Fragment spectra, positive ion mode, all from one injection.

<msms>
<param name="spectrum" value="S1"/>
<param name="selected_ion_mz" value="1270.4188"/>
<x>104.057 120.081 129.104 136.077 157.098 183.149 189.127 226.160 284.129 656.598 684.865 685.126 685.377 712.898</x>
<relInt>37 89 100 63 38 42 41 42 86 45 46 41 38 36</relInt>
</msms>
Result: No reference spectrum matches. No confident formula. Low-mass fragments fit 136.077 C8H10NO+. Commonly read as 136.077 (tyrosine immonium), though other structures fit. RT = 6.8 min

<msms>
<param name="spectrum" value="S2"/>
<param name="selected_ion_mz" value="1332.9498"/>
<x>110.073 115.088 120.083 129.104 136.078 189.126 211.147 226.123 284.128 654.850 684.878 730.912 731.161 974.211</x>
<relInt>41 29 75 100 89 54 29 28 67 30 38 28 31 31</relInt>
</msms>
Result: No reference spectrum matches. No confident formula. RT = 6.7 min

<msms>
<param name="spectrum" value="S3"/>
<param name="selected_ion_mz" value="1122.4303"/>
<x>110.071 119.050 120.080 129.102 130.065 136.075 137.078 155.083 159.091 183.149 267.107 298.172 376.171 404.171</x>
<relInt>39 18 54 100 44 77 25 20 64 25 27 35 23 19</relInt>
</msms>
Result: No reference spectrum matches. No confident formula. Low-mass fragments fit 130.065 C9H8N+. Commonly read as 130.065 (indole methylene), though other structures fit. RT = 6.5 min

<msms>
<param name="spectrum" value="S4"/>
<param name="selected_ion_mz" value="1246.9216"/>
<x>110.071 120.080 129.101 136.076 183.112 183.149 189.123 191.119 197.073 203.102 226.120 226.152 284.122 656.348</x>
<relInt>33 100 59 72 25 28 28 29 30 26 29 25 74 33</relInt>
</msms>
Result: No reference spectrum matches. No confident formula. RT = 6.6 min

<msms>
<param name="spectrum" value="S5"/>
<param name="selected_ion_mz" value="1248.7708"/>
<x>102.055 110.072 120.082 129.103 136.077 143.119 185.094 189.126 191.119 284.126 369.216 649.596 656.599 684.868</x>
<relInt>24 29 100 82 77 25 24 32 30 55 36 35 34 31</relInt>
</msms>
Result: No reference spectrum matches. No confident formula. Low-mass fragments fit 102.055 C4H8NO2+. RT = 6.8 min

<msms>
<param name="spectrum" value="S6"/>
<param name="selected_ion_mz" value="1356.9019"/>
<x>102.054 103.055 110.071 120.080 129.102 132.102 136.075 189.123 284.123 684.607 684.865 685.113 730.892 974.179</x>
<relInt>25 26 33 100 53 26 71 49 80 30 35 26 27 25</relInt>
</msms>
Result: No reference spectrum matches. No confident formula. Low-mass fragments fit 103.055 C8H7+, 102.054 C4H8NO2+. RT = 6.5 min

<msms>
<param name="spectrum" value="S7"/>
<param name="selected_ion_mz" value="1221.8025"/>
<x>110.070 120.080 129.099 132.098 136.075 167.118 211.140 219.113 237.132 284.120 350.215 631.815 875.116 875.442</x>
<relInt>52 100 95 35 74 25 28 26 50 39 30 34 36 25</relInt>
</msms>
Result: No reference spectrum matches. No confident formula. RT = 6.8 min

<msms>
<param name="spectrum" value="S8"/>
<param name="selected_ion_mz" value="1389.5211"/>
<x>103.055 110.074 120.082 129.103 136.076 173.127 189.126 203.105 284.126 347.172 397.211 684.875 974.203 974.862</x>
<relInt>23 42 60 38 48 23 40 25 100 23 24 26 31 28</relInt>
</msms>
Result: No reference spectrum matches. No confident formula. Low-mass fragments fit 136.076 C8H10NO+, 103.055 C8H7+. Commonly read as 136.076 (tyrosine immonium), though other structures fit. RT = 6.6 min

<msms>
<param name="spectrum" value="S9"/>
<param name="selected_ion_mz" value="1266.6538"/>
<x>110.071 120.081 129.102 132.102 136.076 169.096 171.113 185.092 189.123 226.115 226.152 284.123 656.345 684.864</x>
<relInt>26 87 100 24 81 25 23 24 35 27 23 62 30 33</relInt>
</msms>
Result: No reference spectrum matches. No confident formula. Low-mass fragments fit 132.102 C6H14NO2+. RT = 6.6 min

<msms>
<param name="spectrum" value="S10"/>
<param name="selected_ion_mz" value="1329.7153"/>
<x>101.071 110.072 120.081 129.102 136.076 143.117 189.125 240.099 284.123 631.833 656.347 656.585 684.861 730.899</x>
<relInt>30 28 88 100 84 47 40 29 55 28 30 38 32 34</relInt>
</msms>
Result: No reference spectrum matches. No confident formula. Low-mass fragments fit 136.076 C8H10NO+, 101.071 C4H9N2O+. Commonly read as 136.076 (tyrosine immonium), though other structures fit. RT = 6.6 min

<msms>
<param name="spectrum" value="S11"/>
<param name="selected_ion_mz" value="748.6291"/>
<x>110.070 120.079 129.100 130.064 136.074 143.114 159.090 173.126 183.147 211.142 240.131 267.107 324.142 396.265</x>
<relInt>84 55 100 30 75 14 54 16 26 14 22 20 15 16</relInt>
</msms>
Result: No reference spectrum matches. No confident formula. RT = 6.5 min

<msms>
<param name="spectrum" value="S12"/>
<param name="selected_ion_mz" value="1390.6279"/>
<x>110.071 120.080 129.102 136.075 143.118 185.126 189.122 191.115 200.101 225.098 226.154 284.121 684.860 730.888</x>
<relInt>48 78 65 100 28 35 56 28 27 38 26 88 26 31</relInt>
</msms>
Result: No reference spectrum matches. No confident formula. Low-mass fragments fit 143.118 C7H15N2O+. RT = 6.5 min

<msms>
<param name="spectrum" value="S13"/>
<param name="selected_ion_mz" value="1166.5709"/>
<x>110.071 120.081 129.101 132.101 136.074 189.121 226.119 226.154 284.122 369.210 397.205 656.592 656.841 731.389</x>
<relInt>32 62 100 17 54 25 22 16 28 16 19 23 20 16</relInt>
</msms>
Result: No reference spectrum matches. No confident formula. RT = 6.5 min

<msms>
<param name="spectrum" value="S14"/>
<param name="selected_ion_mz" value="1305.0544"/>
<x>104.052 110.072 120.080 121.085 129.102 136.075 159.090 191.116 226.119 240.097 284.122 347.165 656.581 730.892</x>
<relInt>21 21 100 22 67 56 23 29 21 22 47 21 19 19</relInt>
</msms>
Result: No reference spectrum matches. No confident formula. RT = 6.9 min

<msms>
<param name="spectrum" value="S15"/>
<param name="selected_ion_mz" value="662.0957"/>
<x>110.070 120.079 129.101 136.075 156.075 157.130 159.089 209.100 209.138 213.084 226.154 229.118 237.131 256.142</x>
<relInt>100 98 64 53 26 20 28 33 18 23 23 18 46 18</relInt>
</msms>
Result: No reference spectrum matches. No confident formula. RT = 6.8 min

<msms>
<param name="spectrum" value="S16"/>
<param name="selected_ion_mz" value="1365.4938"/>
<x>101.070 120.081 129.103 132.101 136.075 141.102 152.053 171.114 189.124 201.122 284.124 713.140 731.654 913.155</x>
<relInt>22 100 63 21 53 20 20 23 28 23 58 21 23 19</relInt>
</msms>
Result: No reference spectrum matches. No confident formula. Low-mass fragments fit 101.070 C4H9N2O+. RT = 6.6 min

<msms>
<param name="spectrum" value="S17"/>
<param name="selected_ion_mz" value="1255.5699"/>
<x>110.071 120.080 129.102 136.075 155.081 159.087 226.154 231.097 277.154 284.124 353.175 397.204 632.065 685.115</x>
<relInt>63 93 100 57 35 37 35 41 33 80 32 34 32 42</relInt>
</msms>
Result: C68H80N8NaO14+; most likely C34H40N4O7 as [2M+Na]+. No structure assigned. This ion alone may not settle the call. (p = 0.80). RT = 7.0 min.
Peak formulas, by exact mass: 110.071: C5H8N3+; 136.075: C8H10NO+; 155.081: C7H11N2O2+; 159.087: C5H11N4O2+

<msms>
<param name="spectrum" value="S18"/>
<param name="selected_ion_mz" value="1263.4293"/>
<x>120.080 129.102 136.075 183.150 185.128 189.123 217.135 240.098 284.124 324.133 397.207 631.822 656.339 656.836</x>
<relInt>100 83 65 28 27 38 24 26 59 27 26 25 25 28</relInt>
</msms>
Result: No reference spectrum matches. No confident formula. RT = 6.6 min

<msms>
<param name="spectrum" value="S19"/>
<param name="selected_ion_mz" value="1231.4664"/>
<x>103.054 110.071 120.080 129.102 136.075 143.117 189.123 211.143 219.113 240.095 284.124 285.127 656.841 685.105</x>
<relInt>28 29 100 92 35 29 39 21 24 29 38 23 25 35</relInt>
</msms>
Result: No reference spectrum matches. No confident formula. Low-mass fragments fit 103.054 C8H7+. RT = 6.9 min

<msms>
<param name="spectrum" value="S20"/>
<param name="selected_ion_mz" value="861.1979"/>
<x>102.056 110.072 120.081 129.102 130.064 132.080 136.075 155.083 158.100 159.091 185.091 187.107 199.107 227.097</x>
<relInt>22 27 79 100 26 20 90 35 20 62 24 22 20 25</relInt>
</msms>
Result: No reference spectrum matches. No confident formula. Low-mass fragments fit 132.080 C9H10N+, 102.056 C4H8NO2+. RT = 7.1 min

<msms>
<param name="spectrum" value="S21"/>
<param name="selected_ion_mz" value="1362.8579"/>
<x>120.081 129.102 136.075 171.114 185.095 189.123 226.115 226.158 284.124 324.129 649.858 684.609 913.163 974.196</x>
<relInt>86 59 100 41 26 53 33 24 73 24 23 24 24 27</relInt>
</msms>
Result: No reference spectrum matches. No confident formula. RT = 6.6 min

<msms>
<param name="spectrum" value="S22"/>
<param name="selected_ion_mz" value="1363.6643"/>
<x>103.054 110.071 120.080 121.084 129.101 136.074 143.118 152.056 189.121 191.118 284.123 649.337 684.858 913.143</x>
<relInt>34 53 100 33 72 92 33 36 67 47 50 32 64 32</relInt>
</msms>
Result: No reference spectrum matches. No confident formula. Low-mass fragments fit 143.118 C7H15N2O+, 103.054 C8H7+. RT = 6.9 min

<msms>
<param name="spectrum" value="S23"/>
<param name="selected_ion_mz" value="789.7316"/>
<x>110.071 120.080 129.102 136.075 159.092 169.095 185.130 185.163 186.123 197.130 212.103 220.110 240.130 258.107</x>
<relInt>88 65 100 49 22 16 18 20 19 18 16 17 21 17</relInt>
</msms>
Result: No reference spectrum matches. No confident formula. RT = 6.9 min

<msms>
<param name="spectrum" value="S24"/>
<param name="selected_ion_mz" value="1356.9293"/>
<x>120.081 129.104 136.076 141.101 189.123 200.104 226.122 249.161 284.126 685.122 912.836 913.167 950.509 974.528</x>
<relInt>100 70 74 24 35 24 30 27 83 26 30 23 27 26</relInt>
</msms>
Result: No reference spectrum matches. No confident formula. RT = 6.6 min

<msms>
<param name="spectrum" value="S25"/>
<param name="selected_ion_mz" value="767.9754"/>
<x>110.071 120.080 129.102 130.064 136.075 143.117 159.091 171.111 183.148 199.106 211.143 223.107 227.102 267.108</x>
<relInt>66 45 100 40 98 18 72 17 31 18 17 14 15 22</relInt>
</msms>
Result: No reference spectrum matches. No confident formula. Low-mass fragments fit 130.064 C9H8N+. Commonly read as 130.064 (indole methylene), though other structures fit. RT = 6.5 min

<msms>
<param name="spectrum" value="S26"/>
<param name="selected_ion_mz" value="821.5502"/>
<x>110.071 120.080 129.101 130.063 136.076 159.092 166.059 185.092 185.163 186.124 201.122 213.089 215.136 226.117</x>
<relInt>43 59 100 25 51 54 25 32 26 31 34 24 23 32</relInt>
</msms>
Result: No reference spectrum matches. No confident formula. RT = 7.1 min

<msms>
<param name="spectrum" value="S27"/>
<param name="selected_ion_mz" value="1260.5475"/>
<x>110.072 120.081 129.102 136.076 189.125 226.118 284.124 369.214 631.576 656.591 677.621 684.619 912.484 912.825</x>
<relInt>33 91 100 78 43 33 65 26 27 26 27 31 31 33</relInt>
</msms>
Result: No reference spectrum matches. No confident formula. Low-mass fragments fit 136.076 C8H10NO+. Commonly read as 136.076 (tyrosine immonium), though other structures fit. RT = 6.6 min

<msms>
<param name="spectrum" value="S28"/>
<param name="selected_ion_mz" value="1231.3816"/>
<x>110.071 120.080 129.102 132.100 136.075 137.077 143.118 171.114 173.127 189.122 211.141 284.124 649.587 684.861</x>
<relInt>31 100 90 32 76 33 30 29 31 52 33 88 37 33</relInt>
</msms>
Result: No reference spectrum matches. No confident formula. RT = 6.5 min

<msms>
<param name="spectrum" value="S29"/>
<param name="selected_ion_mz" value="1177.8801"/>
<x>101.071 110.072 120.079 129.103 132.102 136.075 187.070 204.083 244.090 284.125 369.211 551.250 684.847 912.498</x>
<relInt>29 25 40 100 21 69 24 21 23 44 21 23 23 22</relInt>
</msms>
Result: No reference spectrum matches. No confident formula. Low-mass fragments fit 101.071 C4H9N2O+. RT = 7.0 min

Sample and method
Species: Homo sapiens
Acquired on: maXis
Method: aqueous extract, maXis
Material: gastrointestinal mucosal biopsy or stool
Dataset: Human dataset
Keywords: Human, Gastrointestinal tract
Repository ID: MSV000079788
